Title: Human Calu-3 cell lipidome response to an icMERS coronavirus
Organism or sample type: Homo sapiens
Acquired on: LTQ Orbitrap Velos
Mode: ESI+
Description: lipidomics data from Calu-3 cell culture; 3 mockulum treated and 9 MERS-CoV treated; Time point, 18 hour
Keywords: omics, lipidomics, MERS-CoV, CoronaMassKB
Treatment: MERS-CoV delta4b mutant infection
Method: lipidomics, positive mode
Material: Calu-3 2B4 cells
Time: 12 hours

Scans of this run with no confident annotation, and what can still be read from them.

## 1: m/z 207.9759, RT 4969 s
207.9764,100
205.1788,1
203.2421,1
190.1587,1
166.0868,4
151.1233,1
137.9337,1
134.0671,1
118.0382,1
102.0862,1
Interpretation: No confident match or formula.

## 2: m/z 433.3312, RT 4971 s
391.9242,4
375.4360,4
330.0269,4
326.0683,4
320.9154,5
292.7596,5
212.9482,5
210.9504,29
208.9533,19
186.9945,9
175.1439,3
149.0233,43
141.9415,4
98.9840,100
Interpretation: Tentative composition C27H45O4+. A better scan would help confirm this. Some main peaks are unassigned, so the spectrum may be mixed.

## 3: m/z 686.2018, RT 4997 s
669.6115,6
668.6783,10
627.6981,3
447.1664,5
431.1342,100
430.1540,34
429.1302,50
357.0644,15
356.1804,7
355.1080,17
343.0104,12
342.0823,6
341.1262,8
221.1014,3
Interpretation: Reads as siloxane background ion. A better scan would help confirm this.

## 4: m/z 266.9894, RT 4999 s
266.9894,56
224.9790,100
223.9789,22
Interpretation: Reads as inorganic or metal-containing ion.

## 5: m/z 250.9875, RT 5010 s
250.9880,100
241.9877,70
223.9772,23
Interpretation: Reads as inorganic or metal-containing ion.

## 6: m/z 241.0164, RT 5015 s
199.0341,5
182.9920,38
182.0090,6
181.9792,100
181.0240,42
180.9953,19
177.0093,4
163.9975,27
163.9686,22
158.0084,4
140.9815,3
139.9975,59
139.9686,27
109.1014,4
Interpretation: Reads as calcium adduct ion (CaC4H13N2O5S+).

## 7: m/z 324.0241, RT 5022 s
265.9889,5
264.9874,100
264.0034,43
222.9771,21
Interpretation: Formula candidates: C8H16KNO8P+ (91% of fragment height). Top candidate: [M+K]+ of C8H16NO8P. Assuming C8H16KNO8P+: assigned ions: 264.9874 C6H11KO7P+, 264.0034 C6H12KNO6P+, 222.9771 C4H9KO6P+. Precursor loses C2H4O2 to 264.0034.

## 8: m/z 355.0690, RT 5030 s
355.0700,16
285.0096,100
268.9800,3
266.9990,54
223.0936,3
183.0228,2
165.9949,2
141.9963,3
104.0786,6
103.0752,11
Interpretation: Reads as siloxane background ion.

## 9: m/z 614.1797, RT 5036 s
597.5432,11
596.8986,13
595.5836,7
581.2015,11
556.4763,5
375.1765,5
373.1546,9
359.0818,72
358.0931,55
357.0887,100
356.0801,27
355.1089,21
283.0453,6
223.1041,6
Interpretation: Formula candidates: C29H32N3O10S+ (73% of fragment height).

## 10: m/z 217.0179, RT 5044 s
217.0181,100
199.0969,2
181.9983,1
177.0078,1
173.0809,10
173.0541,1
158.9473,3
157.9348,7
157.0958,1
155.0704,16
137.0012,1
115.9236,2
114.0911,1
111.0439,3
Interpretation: By mass alone: 111.0439 C6H7O2+.

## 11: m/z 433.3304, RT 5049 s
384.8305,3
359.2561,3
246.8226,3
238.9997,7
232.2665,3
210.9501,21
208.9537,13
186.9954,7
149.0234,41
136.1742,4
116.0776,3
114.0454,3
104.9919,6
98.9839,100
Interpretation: Tentative composition C27H45O4+. A better scan would help confirm this. Some main peaks are unassigned, so the spectrum may be mixed.

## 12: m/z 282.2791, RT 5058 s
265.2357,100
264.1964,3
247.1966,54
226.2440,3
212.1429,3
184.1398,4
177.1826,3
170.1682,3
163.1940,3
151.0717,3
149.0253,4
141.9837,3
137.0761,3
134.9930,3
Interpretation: Ion formula C18H36NO+; adduct and structure open. A better scan would help confirm this. Some main peaks are unassigned, so the spectrum may be mixed.

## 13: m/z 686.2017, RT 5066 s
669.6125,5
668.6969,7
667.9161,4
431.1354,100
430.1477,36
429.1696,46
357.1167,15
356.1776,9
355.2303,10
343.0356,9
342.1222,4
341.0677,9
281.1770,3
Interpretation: Reads as siloxane background ion. A better scan would help confirm this.

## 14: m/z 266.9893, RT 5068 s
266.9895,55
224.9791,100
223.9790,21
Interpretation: Reads as inorganic or metal-containing ion.

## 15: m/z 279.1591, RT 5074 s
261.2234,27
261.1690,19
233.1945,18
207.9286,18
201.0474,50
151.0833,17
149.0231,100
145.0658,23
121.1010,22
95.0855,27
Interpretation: C16H23O4+; most likely C16H22O4 as [M+H]+. No structure assigned.

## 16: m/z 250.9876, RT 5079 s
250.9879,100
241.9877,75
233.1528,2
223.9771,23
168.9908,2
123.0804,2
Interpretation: Reads as inorganic or metal-containing ion.

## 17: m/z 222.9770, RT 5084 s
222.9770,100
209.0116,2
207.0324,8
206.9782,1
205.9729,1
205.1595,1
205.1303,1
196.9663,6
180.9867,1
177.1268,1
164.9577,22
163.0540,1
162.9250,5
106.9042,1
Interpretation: Reads as inorganic or metal-containing ion.

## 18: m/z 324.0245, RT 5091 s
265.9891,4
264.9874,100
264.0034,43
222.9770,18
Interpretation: Formula candidates: C8H16KNO8P+ (87% of fragment height). Precursor loses C2H4O2 to 264.0034.

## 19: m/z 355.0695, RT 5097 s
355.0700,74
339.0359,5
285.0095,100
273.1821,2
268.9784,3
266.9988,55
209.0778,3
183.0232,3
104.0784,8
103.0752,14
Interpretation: Reads as siloxane background ion.

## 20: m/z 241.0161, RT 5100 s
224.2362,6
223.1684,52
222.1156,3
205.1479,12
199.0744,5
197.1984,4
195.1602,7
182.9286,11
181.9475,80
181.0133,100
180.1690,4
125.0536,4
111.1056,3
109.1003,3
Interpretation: Reads as inorganic or metal-containing ion. A better scan would help confirm this.

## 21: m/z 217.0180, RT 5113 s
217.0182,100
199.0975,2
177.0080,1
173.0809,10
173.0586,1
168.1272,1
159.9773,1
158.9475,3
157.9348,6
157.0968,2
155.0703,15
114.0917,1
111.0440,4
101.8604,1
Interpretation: By mass alone: 111.0440 C6H7O2+.

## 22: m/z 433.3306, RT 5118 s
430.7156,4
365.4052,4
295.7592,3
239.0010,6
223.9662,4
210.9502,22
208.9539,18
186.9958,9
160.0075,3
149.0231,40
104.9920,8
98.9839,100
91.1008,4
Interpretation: Tentative composition C27H45O4+. A better scan would help confirm this. Some main peaks are unassigned, so the spectrum may be mixed.

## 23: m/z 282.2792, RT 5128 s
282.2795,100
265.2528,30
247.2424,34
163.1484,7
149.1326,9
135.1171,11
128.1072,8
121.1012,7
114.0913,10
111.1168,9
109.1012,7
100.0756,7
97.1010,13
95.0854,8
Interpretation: A weak lead: FA 18:1 amide, C18H35NO, [M+H]+.
Peaks:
282.2795 C18H36NO+ (precursor)
265.2528 C18H33O+ (NH3 lost)
247.2424 C18H31+ (H2O + NH3 lost)
149.1326 C11H17+
135.1171 C10H15+
128.1072 C7H14NO+
121.1012 C9H13+
114.0913 C6H12NO+
111.1168 C8H15+
109.1012 C8H13+
100.0756 C5H10NO+
97.1010 C7H13+
95.0854 C7H11+

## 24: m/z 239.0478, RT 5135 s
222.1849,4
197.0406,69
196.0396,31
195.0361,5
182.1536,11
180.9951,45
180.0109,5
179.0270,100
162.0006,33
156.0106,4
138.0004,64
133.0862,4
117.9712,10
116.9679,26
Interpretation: Reads as inorganic or metal-containing ion. A better scan would help confirm this.

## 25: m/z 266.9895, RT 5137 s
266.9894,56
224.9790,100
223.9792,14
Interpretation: Reads as inorganic or metal-containing ion.

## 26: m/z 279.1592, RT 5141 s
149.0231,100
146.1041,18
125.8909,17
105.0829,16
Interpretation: C16H23O4+; most likely C16H22O4 as [M+H]+. No structure assigned. Class: Benzene and substituted derivatives.
Possible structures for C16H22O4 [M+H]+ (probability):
Octyl hydrogen phthalate, CCCCCCCCOC(=O)c1ccccc1C(=O)O (0.26)
Diisobutyl phthalate, CC(C)COC(=O)c1ccccc1C(=O)OCC(C)C (0.05)
Dibutyl phthalate, CCCCOC(=O)c1ccccc1C(=O)OCCCC (0.05)
none of these (0.64)
Peaks:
149.0231 C8H5O3+

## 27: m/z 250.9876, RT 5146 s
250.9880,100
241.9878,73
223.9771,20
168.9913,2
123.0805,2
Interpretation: Reads as inorganic or metal-containing ion.

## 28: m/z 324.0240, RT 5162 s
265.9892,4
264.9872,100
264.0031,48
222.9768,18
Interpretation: Formula candidates: C11H12NNaO7P+ (88% of fragment height); C6H16NO10P2+ (84% of fragment height). Precursor loses C2H4O2 to 264.0031.

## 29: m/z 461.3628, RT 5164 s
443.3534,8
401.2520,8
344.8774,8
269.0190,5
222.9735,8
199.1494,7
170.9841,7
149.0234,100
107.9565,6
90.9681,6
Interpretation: Tentative composition C29H49O4+.
Possible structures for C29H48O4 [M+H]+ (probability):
1-O-decyl 2-O-undecyl benzene-1,2-dicarboxylate, CCCCCCCCCCCOC(=O)c1ccccc1C(=O)OCCCCCCCCCC (0.17)
1-O-decyl 2-O-(9-methyldecyl) benzene-1,2-dicarboxylate, CCCCCCCCCCOC(=O)c1ccccc1C(=O)OCCCCCCCCC(C)C (0.07)
CCCCCCCCCCCCCCOC(=O)c1ccccc1C(=O)OC(C)CCC(C)C (0.04)
1-O-hexadecyl 2-O-(3-methylbutyl) benzene-1,2-dicarboxylate, CCCCCCCCCCCCCCCCOC(=O)c1ccccc1C(=O)OCCC(C)C (0.04)
2-O-(8-methylnonyl) 1-O-undecyl benzene-1,2-dicarboxylate, CCCCCCCCCCCOC(=O)c1ccccc1C(=O)OCCCCCCCC(C)C (0.04)
none of these (0.64)
Peaks:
443.3534 C29H47O3+ (H2O lost)
149.0234 C8H5O3+
